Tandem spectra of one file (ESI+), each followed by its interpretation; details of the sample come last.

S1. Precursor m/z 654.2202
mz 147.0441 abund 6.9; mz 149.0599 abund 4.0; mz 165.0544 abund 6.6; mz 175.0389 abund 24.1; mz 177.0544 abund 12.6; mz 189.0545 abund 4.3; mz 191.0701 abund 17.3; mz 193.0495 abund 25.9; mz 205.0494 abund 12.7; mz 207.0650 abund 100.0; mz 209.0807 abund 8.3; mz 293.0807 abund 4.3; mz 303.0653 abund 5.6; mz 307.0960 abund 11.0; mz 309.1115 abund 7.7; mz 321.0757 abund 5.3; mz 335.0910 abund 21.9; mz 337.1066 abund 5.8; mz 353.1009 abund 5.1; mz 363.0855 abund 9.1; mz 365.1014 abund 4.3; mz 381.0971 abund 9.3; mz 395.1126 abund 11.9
Ion C33H36NO13+, likely [M+NH4]+ of C33H32O13; structure open. Observed at 4.6 min.
Peak assignments: 395.1126: C22H19O7+; 381.0971: C21H17O7+; 365.1014: C21H17O6+; 337.1066: C20H17O5+; 335.0910: C20H15O5+; 321.0757: C19H13O5+; 307.0960: C19H15O4+; 303.0653: C19H11O4+; 293.0807: C18H13O4+; 209.0807: C11H13O4+; 207.0650: C11H11O4+; 205.0494: C11H9O4+; 193.0495: C10H9O4+; 191.0701: C11H11O3+; 189.0545: C11H9O3+; 177.0544: C10H9O3+; 175.0389: C10H7O3+; 165.0544: C9H9O3+; 149.0599: C9H9O2+; 147.0441: C9H7O2+

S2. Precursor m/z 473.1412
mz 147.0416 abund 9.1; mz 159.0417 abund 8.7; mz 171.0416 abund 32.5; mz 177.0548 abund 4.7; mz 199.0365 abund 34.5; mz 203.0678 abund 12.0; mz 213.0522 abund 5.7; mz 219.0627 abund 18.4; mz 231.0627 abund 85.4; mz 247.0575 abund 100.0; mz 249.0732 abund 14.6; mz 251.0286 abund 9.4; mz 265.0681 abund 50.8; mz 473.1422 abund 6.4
Tentative composition C22H26NaO10+. Observed at 4.6 min.
Peak assignments: 473.1422: precursor; 265.0681: C11H14NaO6+; 249.0732: C11H14NaO5+; 247.0575: C11H12NaO5+; 231.0627: C11H12NaO4+; 219.0627: C10H12NaO4+; 213.0522: C11H10NaO3+; 203.0678: C10H12NaO3+; 199.0365: C10H8NaO3+; 177.0548: C10H9O3+; 171.0416: C9H8NaO2+; 159.0417: C8H8NaO2+; 147.0416: C7H8NaO2+

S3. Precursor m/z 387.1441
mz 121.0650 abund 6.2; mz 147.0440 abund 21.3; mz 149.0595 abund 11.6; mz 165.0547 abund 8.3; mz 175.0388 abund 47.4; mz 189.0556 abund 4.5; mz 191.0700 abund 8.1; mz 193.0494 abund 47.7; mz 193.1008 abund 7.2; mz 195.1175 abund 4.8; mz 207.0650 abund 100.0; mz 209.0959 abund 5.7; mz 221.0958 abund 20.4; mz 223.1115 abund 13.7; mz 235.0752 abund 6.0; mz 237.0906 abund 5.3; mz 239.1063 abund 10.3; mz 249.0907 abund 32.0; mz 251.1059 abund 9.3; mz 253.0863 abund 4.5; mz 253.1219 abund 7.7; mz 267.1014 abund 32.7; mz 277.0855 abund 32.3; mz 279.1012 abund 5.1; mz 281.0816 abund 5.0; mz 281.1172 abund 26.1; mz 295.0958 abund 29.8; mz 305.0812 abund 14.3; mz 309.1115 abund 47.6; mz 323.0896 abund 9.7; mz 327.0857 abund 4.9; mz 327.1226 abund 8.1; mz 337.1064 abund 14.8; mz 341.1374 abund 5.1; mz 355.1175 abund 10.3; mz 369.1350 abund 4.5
Ion C21H23O7+, likely [M+H]+ of C21H22O7; structure open. Observed at 4.6 min.
Peak assignments: 369.1350: C21H21O6+; 355.1175: C20H19O6+; 327.1226: C19H19O5+; 305.0812: C19H13O4+; 281.1172: C18H17O3+; 281.0816: C17H13O4+; 279.1012: C18H15O3+; 277.0855: C18H13O3+; 267.1014: C17H15O3+; 253.1219: C17H17O2+; 253.0863: C16H13O3+; 249.0907: C17H13O2+; 239.1063: C16H15O2+; 237.0906: C16H13O2+; 235.0752: C16H11O2+; 223.1115: C16H15O+; 221.0958: C16H13O+; 209.0959: C15H13O+; 207.0650: C11H11O4+; 195.1175: C15H15+; 193.1008: C15H13+; 193.0494: C10H9O4+; 191.0700: C11H11O3+; 189.0556: C11H9O3+; 175.0388: C10H7O3+; 165.0547: C9H9O3+; 149.0595: C9H9O2+; 147.0440: C9H7O2+; 121.0650: C8H9O+

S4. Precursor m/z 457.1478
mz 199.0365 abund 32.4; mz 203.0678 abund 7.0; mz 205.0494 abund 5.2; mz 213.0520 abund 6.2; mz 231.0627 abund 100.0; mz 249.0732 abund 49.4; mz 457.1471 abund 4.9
Ion C22H26NaO9+, likely [M+Na]+ of C22H26O9; structure open. Observed at 4.6 min.
Peak assignments: 457.1471: precursor; 249.0732: C11H14NaO5+; 231.0627: C11H12NaO4+; 213.0520: C11H10NaO3+; 205.0494: C11H9O4+; 203.0678: C10H12NaO3+; 199.0365: C10H8NaO3+

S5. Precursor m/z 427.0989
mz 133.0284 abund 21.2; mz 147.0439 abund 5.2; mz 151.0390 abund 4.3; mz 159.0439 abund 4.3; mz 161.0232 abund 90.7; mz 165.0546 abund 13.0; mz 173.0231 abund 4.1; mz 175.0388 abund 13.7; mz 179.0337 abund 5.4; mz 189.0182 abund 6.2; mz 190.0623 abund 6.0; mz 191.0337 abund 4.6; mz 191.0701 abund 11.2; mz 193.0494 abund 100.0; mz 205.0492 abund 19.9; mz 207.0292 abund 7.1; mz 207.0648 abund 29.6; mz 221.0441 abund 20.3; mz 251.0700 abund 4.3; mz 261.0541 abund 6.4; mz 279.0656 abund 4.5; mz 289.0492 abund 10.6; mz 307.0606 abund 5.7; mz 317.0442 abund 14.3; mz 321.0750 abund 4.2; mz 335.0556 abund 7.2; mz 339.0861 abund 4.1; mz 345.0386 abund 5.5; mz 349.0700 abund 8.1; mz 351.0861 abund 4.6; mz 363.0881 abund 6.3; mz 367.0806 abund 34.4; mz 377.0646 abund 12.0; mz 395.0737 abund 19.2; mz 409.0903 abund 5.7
Losses from the precursor: CH4O to 395.0737. Ranked ion formulas (unconfirmed): C20H20NaO9+ 0.37. Observed at 4.6 min.

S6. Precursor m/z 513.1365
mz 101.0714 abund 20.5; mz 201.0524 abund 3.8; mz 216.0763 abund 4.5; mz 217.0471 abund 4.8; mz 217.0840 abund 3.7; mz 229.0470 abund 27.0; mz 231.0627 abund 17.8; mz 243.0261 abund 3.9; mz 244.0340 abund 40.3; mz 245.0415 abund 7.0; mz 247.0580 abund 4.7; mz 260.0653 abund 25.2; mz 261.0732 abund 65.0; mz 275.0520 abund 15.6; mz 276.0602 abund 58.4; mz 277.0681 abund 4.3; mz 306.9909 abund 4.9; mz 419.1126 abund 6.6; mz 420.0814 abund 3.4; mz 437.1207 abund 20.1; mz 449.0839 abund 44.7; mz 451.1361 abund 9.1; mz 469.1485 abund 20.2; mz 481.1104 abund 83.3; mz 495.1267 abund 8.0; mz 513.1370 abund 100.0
Ion C24H26NaO11+, likely [M+Na]+ of C24H26O11; structure open. Observed at 4.7 min.
Peak assignments: 513.1370: precursor; 495.1267: C24H24NaO10+; 481.1104: C23H22NaO10+; 469.1485: C23H26NaO9+; 451.1361: C23H24NaO8+; 437.1207: C22H22NaO8+; 277.0681: C12H14NaO6+; 276.0602: C12H13NaO6+•; 261.0732: C12H14NaO5+; 260.0653: C12H13NaO5+•; 247.0580: C11H12NaO5+; 244.0340: C11H9NaO5+•; 243.0261: C11H8NaO5+; 231.0627: C11H12NaO4+; 229.0470: C11H10NaO4+; 217.0840: C11H14NaO3+; 217.0471: C10H10NaO4+; 201.0524: C10H10NaO3+

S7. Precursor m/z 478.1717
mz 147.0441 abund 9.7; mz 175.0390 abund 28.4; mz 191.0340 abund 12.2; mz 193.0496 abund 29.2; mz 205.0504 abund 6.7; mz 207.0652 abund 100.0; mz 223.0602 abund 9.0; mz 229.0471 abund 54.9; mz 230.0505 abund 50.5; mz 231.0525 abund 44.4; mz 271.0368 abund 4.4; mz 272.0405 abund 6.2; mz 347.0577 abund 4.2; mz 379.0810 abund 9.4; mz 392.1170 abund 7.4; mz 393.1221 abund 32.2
Tentative composition C23H28NO10+. A better scan would help confirm this. Observed at 4.7 min.
Peak assignments: 393.1221: C22H19NO6+•; 379.0810: C21H15O7+; 272.0405: C10H10NO8+; 231.0525: C12H9NO4+•; 230.0505: C5H12NO9+; 223.0602: C11H11O5+; 207.0652: C11H11O4+; 205.0504: C11H9O4+; 193.0496: C10H9O4+; 191.0340: C10H7O4+; 175.0390: C10H7O3+; 147.0441: C9H7O2+

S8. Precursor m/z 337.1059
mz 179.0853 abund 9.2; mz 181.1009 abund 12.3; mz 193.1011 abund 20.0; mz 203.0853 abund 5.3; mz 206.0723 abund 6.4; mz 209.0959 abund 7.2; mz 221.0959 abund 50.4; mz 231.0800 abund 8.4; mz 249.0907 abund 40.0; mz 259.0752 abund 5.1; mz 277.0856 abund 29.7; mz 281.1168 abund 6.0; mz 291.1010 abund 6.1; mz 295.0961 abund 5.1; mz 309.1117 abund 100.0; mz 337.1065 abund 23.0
Tentative composition C20H17O5+. Observed at 4.7 min.
Peak assignments: 337.1065: precursor; 309.1117: C19H17O4+; 295.0961: C18H15O4+; 281.1168: C18H17O3+; 277.0856: C18H13O3+; 259.0752: C18H11O2+; 249.0907: C17H13O2+; 231.0800: C17H11O+; 221.0959: C16H13O+; 209.0959: C15H13O+; 203.0853: C16H11+; 193.1011: C15H13+; 181.1009: C14H13+; 179.0853: C14H11+

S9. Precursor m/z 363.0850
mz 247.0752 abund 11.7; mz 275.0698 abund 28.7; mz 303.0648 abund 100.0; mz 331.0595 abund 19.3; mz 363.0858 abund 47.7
Tentative composition C21H15O6+. Observed at 4.7 min.
Peak assignments: 363.0858: precursor; 331.0595: C20H11O5+; 303.0648: C19H11O4+; 275.0698: C18H11O3+; 247.0752: C17H11O2+

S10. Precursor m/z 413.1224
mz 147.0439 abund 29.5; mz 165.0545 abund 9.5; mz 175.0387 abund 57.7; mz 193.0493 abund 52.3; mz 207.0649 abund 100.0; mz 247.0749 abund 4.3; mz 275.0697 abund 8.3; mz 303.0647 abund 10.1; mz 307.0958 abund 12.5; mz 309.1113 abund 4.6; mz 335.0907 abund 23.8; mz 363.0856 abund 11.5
Tentative composition C22H21O8+. Observed at 4.7 min.
Peak assignments: 303.0647: C19H11O4+; 247.0749: C17H11O2+; 207.0649: C11H11O4+; 193.0493: C10H9O4+; 175.0387: C10H7O3+; 165.0545: C9H9O3+; 147.0439: C9H7O2+

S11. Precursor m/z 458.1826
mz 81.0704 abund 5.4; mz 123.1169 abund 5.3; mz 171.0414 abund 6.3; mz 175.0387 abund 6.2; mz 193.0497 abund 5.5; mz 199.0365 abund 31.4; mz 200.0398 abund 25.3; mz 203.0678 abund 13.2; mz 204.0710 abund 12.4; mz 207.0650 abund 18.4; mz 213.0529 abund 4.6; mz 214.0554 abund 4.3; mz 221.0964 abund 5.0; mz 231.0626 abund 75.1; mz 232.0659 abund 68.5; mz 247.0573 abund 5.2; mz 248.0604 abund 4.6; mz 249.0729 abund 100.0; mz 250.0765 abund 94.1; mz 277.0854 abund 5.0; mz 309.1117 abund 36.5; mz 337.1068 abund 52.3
By mass alone: 123.1169 C9H15+, 81.0704 C6H9+. Observed at 4.7 min.

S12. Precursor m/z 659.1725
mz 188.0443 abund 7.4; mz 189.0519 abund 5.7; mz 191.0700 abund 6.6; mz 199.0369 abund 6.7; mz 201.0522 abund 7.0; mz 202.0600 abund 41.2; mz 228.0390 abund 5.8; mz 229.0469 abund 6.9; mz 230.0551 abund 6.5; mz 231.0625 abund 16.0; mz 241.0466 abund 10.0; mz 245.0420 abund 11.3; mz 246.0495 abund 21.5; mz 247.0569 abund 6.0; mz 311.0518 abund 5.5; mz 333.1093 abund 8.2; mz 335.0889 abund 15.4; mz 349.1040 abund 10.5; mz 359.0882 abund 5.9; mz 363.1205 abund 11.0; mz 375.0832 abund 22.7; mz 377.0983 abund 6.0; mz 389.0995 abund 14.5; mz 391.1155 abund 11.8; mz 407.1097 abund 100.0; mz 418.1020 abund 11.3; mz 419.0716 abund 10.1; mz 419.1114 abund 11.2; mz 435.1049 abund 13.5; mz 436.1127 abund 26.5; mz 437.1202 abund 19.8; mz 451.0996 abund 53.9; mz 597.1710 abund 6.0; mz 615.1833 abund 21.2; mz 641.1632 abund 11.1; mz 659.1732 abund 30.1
Ion C33H32NaO13+, likely [M+Na]+ of C33H32O13; structure open. Observed at 4.7 min.
Peak assignments: 659.1732: precursor; 641.1632: C33H30NaO12+; 615.1833: C32H32NaO11+; 451.0996: C22H20NaO9+; 437.1202: C22H22NaO8+; 436.1127: C22H21NaO8+•; 435.1049: C22H20NaO8+; 419.1114: C22H20NaO7+; 418.1020: C22H19NaO7+•; 407.1097: C21H20NaO7+; 391.1155: C21H20NaO6+; 389.0995: C21H18NaO6+; 363.1205: C20H20NaO5+; 335.0889: C18H16NaO5+; 333.1093: C19H18NaO4+; 246.0495: C11H11NaO5+•; 245.0420: C11H10NaO5+; 231.0625: C11H12NaO4+; 229.0469: C11H10NaO4+; 202.0600: C10H11NaO3+•; 201.0522: C10H10NaO3+; 199.0369: C10H8NaO3+; 191.0700: C11H11O3+; 189.0519: C9H10NaO3+

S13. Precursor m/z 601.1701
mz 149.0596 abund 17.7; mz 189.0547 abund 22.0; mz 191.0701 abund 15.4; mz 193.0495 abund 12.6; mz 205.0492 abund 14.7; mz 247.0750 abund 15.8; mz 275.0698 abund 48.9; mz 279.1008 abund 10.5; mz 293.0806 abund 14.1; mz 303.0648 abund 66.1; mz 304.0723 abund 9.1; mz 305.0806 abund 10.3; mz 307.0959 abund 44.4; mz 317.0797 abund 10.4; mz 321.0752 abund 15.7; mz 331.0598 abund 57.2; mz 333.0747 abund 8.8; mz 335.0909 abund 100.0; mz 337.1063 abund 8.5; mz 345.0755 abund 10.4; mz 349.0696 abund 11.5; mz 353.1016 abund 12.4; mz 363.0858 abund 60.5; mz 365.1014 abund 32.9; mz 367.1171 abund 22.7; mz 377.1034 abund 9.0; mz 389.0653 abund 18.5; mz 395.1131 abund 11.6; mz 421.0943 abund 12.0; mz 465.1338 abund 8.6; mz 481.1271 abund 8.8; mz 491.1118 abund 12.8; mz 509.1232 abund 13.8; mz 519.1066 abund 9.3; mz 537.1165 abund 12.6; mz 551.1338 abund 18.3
Tentative composition C33H29O11+. Observed at 4.7 min.
Peak assignments: 551.1338: C32H23O9+; 519.1066: C31H19O8+; 509.1232: C30H21O8+; 491.1118: C30H19O7+; 465.1338: C29H21O6+; 421.0943: C23H17O8+; 395.1131: C22H19O7+; 389.0653: C22H13O7+; 377.1034: C22H17O6+; 367.1171: C21H19O6+; 365.1014: C21H17O6+; 363.0858: C21H15O6+; 353.1016: C20H17O6+; 345.0755: C21H13O5+; 335.0909: C20H15O5+; 331.0598: C20H11O5+; 321.0752: C19H13O5+; 307.0959: C19H15O4+; 305.0806: C19H13O4+; 303.0648: C19H11O4+; 293.0806: C18H13O4+; 247.0750: C17H11O2+; 205.0492: C11H9O4+; 193.0495: C10H9O4+; 191.0701: C11H11O3+; 189.0547: C11H9O3+; 149.0596: C9H9O2+

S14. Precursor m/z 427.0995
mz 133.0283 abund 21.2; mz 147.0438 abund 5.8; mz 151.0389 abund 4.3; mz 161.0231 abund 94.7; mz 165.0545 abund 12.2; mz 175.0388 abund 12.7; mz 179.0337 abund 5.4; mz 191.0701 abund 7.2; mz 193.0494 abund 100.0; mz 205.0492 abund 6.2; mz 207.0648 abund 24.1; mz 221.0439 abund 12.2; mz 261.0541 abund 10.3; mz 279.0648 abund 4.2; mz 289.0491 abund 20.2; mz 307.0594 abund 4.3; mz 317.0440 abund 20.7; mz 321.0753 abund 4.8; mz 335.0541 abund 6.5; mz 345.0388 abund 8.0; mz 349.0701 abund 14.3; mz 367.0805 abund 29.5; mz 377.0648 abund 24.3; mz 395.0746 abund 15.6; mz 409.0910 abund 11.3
Losses from the precursor: H2O to 409.0910, CH4O to 395.0746, C2H4O2 to 367.0805. Ranked ion formulas (unconfirmed): C20H20NaO9+ 0.69. Top candidate: [M+Na]+ of C20H20O9. Under C20H20NaO9+: fragment formulas: 409.0910 C20H18NaO8+, 395.0746 C19H16NaO8+, 367.0805 C18H16NaO7+, 335.0541 C17H12NaO6+, 321.0753 C19H13O5+, 307.0594 C16H12NaO5+, 279.0648 C17H11O4+, 207.0648 C11H11O4+, 205.0492 C11H9O4+, 193.0494 C10H9O4+, 191.0701 C11H11O3+, 179.0337 C9H7O4+, 175.0388 C10H7O3+, 165.0545 C9H9O3+, 161.0231 C9H5O3+, 151.0389 C8H7O3+, 147.0438 C9H7O2+, 133.0283 C8H5O2+. Observed at 4.8 min.

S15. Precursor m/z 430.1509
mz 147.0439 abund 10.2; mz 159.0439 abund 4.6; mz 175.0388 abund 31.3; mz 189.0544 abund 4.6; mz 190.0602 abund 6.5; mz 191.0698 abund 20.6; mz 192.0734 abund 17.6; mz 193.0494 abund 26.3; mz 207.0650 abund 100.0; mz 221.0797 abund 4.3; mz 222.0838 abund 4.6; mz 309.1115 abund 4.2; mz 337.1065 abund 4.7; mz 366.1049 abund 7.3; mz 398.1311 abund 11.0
Tentative composition C22H24NO8+. A better scan would help confirm this. Observed at 4.8 min.
Peak assignments: 337.1065: C20H17O5+; 207.0650: C11H11O4+; 193.0494: C10H9O4+; 191.0698: C11H11O3+; 189.0544: C11H9O3+; 175.0388: C10H7O3+; 159.0439: C10H7O2+; 147.0439: C9H7O2+

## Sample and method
Source: Stachytarpheta cayennensis
MS platform: Q Exactive
Extract: methanol-water (4:1)
Method: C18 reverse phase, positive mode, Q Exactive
Material: plant
Latitude and longitude as deposited: 21.64 N, 158.05 W
Project: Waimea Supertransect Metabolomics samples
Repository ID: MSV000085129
